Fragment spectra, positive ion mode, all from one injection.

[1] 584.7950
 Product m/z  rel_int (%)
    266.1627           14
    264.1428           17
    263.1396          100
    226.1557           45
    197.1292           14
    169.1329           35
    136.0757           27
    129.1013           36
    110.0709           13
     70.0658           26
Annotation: Small ions: 70.0658 C4H8N+. Possible markers: 70.0658 (proline immonium). It comes off at 4.0 min.

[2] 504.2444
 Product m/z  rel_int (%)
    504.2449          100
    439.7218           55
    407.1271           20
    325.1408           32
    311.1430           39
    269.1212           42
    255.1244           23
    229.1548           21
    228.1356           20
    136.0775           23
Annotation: Ion formula probably C24H34N5O7+. The call may need more than this one scan. It comes off at 4.0 min.
Peaks: 269.1212 C11H17N4O4+; 504.2449 C24H34N5O7+ precursor

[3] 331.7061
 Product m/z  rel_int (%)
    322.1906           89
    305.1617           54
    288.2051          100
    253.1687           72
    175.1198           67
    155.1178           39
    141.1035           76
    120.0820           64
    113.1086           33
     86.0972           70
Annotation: Small ions: 113.1086 C6H13N2+, 86.0972 C5H12N+. Possible markers: 86.0972 (leucine or isoleucine immonium). It comes off at 4.0 min.

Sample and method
Source given for the study: food metagenome
MS platform: maXis
Preparation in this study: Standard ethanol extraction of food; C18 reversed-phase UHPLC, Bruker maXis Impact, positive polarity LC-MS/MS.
Extract: ethanol
Method: C18 RP-UHPLC, maXis Impact, positive LC-MS/MS
Material: Sour_cream
Project: GFOP - Food - Plate13 complex
Tags: Global FoodOmics, GFOP, food, complex foods, metabolome, microbiome
Accession: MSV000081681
